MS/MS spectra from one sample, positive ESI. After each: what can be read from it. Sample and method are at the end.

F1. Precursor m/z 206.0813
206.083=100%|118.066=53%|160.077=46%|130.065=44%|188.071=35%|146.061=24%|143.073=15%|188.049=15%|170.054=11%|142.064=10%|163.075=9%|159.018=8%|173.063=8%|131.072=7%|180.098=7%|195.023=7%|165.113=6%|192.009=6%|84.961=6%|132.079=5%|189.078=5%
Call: [M+H]+ of C11H11NO3; best candidate, uncertain: Indolelactic acid, O=C(O)C(O)Cc1c[nH]c2ccccc12. Likely class: Indoles and derivatives. tR 2.6 min.
Candidates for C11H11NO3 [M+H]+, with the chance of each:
- 0.63 Indolelactic acid, O=C(O)C(O)Cc1c[nH]c2ccccc12
- 0.10 2-hydroxy-3-(1H-indol-7-yl)propanoic acid, O=C(O)C(O)Cc1cccc2cc[nH]c12
- 0.27 other
Assigned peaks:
- m/z 118.066 C8H8N+ (C3H4O3 lost)
- m/z 130.065 C9H8N+ (C2H4O3 lost)
- m/z 146.061 C9H8NO+ (C2H4O2 lost)
- m/z 163.075 C10H11O2+ (HNCO lost)
- m/z 188.071 C11H10NO2+ (H2O lost)
- m/z 206.083 C11H12NO3+ precursor

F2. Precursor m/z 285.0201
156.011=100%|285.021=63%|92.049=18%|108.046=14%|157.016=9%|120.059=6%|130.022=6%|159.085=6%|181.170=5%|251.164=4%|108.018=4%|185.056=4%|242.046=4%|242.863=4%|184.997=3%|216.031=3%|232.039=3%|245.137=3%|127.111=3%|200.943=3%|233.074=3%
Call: [M+H]+ of C10H9ClN4O2S; best candidate, uncertain: Sulfaclozine, Nc1ccc(S(=O)(=O)Nc2cncc(Cl)n2)cc1. Likely class: Benzene and substituted derivatives. A better scan would help confirm this. tR 2.6 min.
Candidates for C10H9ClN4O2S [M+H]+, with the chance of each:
- 0.54 Sulfaclozine, Nc1ccc(S(=O)(=O)Nc2cncc(Cl)n2)cc1
- 0.31 Sulfachloropyridazine, Nc1ccc(S(=O)(=O)Nc2ccc(Cl)nn2)cc1
- 0.15 other
Assigned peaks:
- m/z 92.049 C6H6N+
- m/z 108.046 C6H6NO+
- m/z 156.011 C6H6NO2S+
- m/z 285.021 C10H10ClN4O2S+ precursor

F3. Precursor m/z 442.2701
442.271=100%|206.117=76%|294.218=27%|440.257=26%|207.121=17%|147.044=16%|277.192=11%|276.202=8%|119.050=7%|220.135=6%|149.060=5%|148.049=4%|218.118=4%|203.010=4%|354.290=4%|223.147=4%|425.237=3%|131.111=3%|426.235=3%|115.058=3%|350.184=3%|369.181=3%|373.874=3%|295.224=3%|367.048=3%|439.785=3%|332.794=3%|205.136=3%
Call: Likely formula C25H35N3O4 ([M+H]+, ion C25H36N3O4+). Likely class: Phenols. tR 2.6 min.
Candidates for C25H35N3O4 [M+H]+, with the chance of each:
- 0.11 NCCCCN(CCCNC(=O)CCc1ccc(O)cc1)C(=O)CCc1ccc(O)cc1 (in silico)
- 0.05 O=C(CCc1ccc(O)cc1)NCCCCNCCCNC(=O)CCc1ccc(O)cc1 (in silico)
- 0.84 other
Assigned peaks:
- m/z 119.050 C8H7O+
- m/z 147.044 C9H7O2+
- m/z 149.060 C9H9O2+
- m/z 206.117 C12H16NO2+
- m/z 218.118 C13H16NO2+
- m/z 220.135 C13H18NO2+
- m/z 223.147 C17H19+
- m/z 277.192 C16H25N2O2+
- m/z 294.218 C16H28N3O2+
- m/z 354.290 C23H36N3+ (C2O4 lost)
- m/z 442.271 C25H36N3O4+ precursor

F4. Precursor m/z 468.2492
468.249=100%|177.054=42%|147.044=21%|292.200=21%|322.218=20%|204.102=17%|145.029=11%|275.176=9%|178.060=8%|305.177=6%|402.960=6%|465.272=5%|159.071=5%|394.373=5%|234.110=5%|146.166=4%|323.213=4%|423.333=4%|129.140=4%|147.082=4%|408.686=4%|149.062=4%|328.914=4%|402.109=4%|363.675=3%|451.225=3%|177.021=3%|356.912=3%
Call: Likely formula C26H33N3O5 ([M+H]+, ion C26H34N3O5+). tR 2.9 min.
Candidates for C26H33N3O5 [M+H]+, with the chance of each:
- 0.09 COc1cc(C=CC(=O)N(CCCCN)CCCNC(=O)C=Cc2ccc(O)cc2)ccc1O
- 0.09 COc1cc(C=CC(=O)N(CCCN)CCCCNC(=O)C=Cc2ccc(O)cc2)ccc1O
- 0.07 COc1cc(C=CC(=O)NCCCCNCCCNC(=O)C=Cc2ccc(O)cc2)ccc1O
- 0.04 COc1cc(C=CC(=O)NCCCCN(CCCN)C(=O)C=Cc2ccc(O)cc2)ccc1O
- 0.71 other
Assigned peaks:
- m/z 129.140 C7H17N2+
- m/z 145.029 C9H5O2+
- m/z 146.166 C7H20N3+
- m/z 147.044 C9H7O2+
- m/z 177.054 C10H9O3+
- m/z 204.102 C12H14NO2+
- m/z 234.110 C8H16N3O5+
- m/z 275.176 C16H23N2O2+
- m/z 292.200 C16H26N3O2+
- m/z 322.218 C22H28NO+
- m/z 323.213 C21H27N2O+
- m/z 451.225 C26H31N2O5+ (NH3 lost)
- m/z 468.249 C26H34N3O5+ precursor

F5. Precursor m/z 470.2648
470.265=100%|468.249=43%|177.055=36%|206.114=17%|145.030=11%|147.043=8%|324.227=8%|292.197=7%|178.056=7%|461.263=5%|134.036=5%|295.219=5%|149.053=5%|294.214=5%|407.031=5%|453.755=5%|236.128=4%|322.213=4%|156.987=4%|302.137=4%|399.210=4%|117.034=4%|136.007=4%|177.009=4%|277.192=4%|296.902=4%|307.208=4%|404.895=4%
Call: Likely formula C21H35N5O7 ([M+H]+, ion C21H36N5O7+). A better scan would help confirm this. tR 2.8 min.
Candidates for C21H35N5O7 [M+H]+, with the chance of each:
- 0.06 CCC(C)C(NC(=O)C(CCC(N)=O)NC(=O)C(NC(=O)C1CCC(=O)N1)C(C)C)C(=O)O (in silico)
- 0.05 CC(C)CC(NC(=O)C(CCC(N)=O)NC(=O)C(NC(=O)C1CCC(=O)N1)C(C)C)C(=O)O (in silico)
- 0.89 other
Assigned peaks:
- m/z 117.034 C8H5O+
- m/z 134.036 C6H4N3O+
- m/z 177.055 C10H9O3+
- m/z 206.114 C7H16N3O4+
- m/z 236.128 C13H18NO3+
- m/z 277.192 C16H25N2O2+
- m/z 292.197 C11H26N5O4+
- m/z 294.214 C11H28N5O4+
- m/z 295.219 C20H27N2+
- m/z 322.213 C17H28N3O3+
- m/z 324.227 C17H30N3O3+
- m/z 399.210 C19H31N2O7+ (C2H5N3 lost)
- m/z 470.265 C21H36N5O7+ precursor

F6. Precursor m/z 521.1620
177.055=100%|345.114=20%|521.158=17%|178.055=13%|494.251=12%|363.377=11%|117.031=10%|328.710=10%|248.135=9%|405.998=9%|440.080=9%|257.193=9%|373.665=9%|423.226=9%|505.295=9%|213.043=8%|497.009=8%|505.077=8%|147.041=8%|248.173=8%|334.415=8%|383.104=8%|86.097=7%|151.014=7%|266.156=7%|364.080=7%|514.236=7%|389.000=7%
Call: Best ion formula, uncertain: C25H29O12+. A better scan would help confirm this. tR 3.1 min.
Assigned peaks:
- m/z 177.055 C10H9O3+
- m/z 345.114 C22H17O4+

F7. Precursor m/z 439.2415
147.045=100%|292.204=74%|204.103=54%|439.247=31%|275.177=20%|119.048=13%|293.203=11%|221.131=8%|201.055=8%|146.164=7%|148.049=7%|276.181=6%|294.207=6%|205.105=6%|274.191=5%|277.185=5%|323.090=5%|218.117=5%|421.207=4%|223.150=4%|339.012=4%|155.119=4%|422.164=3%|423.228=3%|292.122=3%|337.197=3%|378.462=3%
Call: [M+H]+ of C25H31N3O4; a weak lead is Dicoumaroyl Spermidine, O=C(C=Cc1ccc(O)cc1)NCCCCNCCCNC(=O)C=Cc1ccc(O)cc1 or something close to it. The selected precursor is its M+1 isotope peak. tR 2.8 min.

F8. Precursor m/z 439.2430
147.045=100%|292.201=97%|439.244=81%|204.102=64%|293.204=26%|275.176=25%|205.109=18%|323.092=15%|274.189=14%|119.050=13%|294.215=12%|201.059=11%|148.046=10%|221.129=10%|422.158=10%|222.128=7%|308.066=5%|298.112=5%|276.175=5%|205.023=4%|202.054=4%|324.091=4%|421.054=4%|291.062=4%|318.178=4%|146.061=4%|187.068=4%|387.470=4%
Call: [M+H]+ of C25H31N3O4; a weak lead is Dicoumaroyl Spermidine, O=C(C=Cc1ccc(O)cc1)NCCCCNCCCNC(=O)C=Cc1ccc(O)cc1 or something close to it. The selected precursor is its M+1 isotope peak. tR 2.8 min.

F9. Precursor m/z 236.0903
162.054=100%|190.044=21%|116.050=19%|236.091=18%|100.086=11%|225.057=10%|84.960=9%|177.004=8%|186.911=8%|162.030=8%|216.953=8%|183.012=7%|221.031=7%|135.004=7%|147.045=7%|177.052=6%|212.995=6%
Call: Likely formula C12H13NO4 ([M+H]+, ion C12H14NO4+). A better scan would help confirm this. tR 3.0 min.
Assigned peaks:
- m/z 116.050 C8H6N+
- m/z 147.045 C9H7O2+ (C3H7NO2 lost)
- m/z 162.054 C9H8NO2+ (C3H6O2 lost)
- m/z 236.091 C12H14NO4+ precursor

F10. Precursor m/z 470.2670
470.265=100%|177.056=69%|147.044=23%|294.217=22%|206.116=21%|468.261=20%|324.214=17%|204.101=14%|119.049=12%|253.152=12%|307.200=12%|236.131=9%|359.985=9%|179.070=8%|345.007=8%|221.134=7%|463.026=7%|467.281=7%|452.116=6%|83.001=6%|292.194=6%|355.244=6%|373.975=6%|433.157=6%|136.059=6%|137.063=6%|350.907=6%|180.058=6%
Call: Likely formula C26H35N3O5 ([M+H]+, ion C26H36N3O5+). A better scan would help confirm this. tR 2.8 min.
Candidates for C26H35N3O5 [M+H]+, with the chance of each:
- 0.05 COc1cc(C=CC(=O)NCCCCNCCCNC(=O)CCc2ccc(O)cc2)ccc1O (in silico)
- 0.03 COc1cc(C=CC(=O)N(CCCN)CCCCNC(=O)CCc2ccc(O)cc2)ccc1O (in silico)
- 0.03 COc1cc(C=CC(=O)N(CCCCNCCCN)C(=O)CCc2ccc(O)cc2)ccc1O (in silico)
- 0.89 other
Assigned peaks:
- m/z 119.049 C8H7O+
- m/z 136.059 C4H10NO4+
- m/z 147.044 C9H7O2+
- m/z 179.070 C10H11O3+
- m/z 204.101 C12H14NO2+
- m/z 221.134 C17H17+
- m/z 294.217 C16H28N3O2+
- m/z 307.200 C17H27N2O3+

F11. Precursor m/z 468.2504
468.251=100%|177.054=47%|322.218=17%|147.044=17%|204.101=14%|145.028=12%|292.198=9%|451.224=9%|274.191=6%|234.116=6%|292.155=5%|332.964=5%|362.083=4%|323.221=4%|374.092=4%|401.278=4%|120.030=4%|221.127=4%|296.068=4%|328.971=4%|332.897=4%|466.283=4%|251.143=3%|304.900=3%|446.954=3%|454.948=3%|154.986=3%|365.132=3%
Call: [M+H]+ of C26H33N3O5; a weak lead is COc1cc(C=CC(=O)NCCCCN(CCCN)C(=O)C=Cc2ccc(O)cc2)ccc1O or something close to it. tR 2.9 min.
Candidates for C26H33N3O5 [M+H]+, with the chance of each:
- 0.09 COc1cc(C=CC(=O)N(CCCCN)CCCNC(=O)C=Cc2ccc(O)cc2)ccc1O
- 0.08 COc1cc(C=CC(=O)NCCCN(CCCCN)C(=O)C=Cc2ccc(O)cc2)ccc1O
- 0.07 COc1cc(C=CC(=O)N(CCCN)CCCCNC(=O)C=Cc2ccc(O)cc2)ccc1O
- 0.07 COc1cc(C=CC(=O)NCCCCN(CCCN)C(=O)C=Cc2ccc(O)cc2)ccc1O
- 0.07 COc1cc(C=CC(=O)NCCCCNCCCNC(=O)C=Cc2ccc(O)cc2)ccc1O
- 0.62 other
Assigned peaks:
- m/z 120.030 C3H6NO4+
- m/z 145.028 C9H5O2+
- m/z 147.044 C9H7O2+
- m/z 177.054 C10H9O3+
- m/z 204.101 C12H14NO2+
- m/z 221.127 C12H17N2O2+
- m/z 251.143 C18H19O+
- m/z 274.191 C16H24N3O+
- m/z 292.155 C16H22NO4+
- m/z 322.218 C22H28NO+
- m/z 451.224 C26H31N2O5+ (NH3 lost)
- m/z 468.251 C26H34N3O5+ precursor

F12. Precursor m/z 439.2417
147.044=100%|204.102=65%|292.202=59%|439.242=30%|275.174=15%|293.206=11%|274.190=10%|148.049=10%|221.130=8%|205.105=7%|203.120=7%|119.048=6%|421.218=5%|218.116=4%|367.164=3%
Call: [M+H]+ of C25H31N3O4; a weak lead is Dicoumaroyl Spermidine, O=C(C=Cc1ccc(O)cc1)NCCCCNCCCNC(=O)C=Cc1ccc(O)cc1 or something close to it. The selected precursor is its M+1 isotope peak. tR 2.9 min.

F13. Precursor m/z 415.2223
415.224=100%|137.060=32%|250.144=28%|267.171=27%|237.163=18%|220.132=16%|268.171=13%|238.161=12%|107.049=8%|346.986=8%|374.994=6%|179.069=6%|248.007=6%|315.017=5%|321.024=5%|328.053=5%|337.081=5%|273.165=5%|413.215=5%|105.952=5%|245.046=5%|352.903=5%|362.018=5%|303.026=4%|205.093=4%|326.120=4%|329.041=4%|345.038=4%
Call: Likely formula C23H30N2O5 ([M+H]+, ion C23H31N2O5+). Likely class: Phenols. A better scan would help confirm this. tR 3.1 min.
Candidates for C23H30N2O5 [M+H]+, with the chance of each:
- 0.18 COc1cc(CCC(=O)NCCCCNC(=O)CCc2ccc(O)cc2)ccc1O (in silico)
- 0.82 other
Assigned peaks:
- m/z 107.049 C7H7O+
- m/z 137.060 C8H9O2+
- m/z 220.132 C13H18NO2+
- m/z 237.163 C18H21+
- m/z 245.046 C13H9O5+
- m/z 250.144 C14H20NO3+
- m/z 267.171 C14H23N2O3+
- m/z 268.171 C18H22NO+
- m/z 273.165 C21H21+
- m/z 415.224 C23H31N2O5+ precursor

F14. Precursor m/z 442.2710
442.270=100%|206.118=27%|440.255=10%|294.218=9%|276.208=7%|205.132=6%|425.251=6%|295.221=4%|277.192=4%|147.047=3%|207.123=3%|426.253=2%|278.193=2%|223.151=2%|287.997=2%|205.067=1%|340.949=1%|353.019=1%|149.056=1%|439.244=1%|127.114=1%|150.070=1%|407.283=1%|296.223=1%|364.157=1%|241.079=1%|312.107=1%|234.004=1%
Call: Likely formula C25H35N3O4 ([M+H]+, ion C25H36N3O4+). Likely class: Phenols. tR 2.7 min.
Candidates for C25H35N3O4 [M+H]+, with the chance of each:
- 0.11 NCCCCN(CCCNC(=O)CCc1ccc(O)cc1)C(=O)CCc1ccc(O)cc1 (in silico)
- 0.05 O=C(CCc1ccc(O)cc1)NCCCCNCCCNC(=O)CCc1ccc(O)cc1 (in silico)
- 0.84 other
Assigned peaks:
- m/z 149.056 C4H9N2O4+
- m/z 205.132 C12H17N2O+
- m/z 206.118 C12H16NO2+
- m/z 276.208 C16H26N3O+
- m/z 277.192 C16H25N2O2+
- m/z 294.218 C16H28N3O2+
- m/z 442.270 C25H36N3O4+ precursor

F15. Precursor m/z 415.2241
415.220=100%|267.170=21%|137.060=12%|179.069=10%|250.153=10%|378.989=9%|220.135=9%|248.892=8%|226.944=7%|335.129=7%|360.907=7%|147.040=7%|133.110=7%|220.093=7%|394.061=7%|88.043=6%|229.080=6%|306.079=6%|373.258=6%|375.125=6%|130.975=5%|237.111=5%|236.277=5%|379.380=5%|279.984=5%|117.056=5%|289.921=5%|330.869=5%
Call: Composition C23H31N2O5+; not identified further. A better scan would help confirm this. tR 3.1 min.

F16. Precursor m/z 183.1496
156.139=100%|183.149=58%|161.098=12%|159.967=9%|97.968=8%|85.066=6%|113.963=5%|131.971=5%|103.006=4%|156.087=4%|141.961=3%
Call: Likely formula C10H18N2O ([M+H]+, ion C10H19N2O+). tR 3.1 min.
Assigned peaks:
- m/z 85.066 C5H9O+ (C5H10N2 lost)
- m/z 156.139 C9H18NO+ (HCN lost)
- m/z 183.149 C10H19N2O+ precursor

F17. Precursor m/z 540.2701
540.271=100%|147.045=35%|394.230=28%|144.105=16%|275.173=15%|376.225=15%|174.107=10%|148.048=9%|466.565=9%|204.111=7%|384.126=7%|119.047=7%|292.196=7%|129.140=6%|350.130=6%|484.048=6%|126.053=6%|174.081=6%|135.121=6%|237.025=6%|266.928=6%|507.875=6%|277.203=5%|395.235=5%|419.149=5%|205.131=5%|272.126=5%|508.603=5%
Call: Small ions: 129.140 C7H17N2+. tR 2.8 min.

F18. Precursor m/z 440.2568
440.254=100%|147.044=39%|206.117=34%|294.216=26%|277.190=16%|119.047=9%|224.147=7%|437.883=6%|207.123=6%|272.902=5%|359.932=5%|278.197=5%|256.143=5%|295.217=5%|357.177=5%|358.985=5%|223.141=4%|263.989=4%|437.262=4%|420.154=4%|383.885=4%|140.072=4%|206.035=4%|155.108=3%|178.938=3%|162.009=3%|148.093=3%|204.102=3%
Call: Likely formula C25H33N3O4 ([M+H]+, ion C25H34N3O4+). tR 2.6 min.
Candidates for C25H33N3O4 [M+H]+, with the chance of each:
- 0.12 O=C(C=Cc1ccc(O)cc1)NCCCCNCCCNC(=O)CCc1ccc(O)cc1 (in silico)
- 0.04 O=C(C=Cc1ccc(O)cc1)NCCCNCCCCNC(=O)CCc1ccc(O)cc1 (in silico)
- 0.84 other
Assigned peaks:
- m/z 140.072 C7H10NO2+
- m/z 147.044 C9H7O2+
- m/z 204.102 C12H14NO2+
- m/z 206.117 C12H16NO2+
- m/z 256.143 C15H18N3O+
- m/z 277.190 C16H25N2O2+
- m/z 294.216 C16H28N3O2+
- m/z 440.254 C25H34N3O4+ precursor

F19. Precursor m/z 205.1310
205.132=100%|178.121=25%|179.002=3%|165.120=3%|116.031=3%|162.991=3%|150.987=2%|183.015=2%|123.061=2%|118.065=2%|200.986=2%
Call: Composition C10H18N2NaO+; not identified further. A better scan would help confirm this. tR 3.1 min.
Assigned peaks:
- m/z 118.065 C8H8N+ (C2H10NNaO lost)
- m/z 178.121 C9H17NNaO+ (HCN lost)
- m/z 205.132 C10H18N2NaO+ precursor

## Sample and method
Organism: Homo sapiens
MS platform: impact
Preparation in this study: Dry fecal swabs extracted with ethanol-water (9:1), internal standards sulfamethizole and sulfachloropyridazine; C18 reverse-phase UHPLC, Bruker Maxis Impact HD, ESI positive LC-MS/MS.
Sample metadata: method: C18 reverse phase, ESI positive, Maxis Impact HD; clinical group: healthy; material: feces; time: day 0; extract: ethanol-water (9:1)
Dataset: Malawi Legume Study
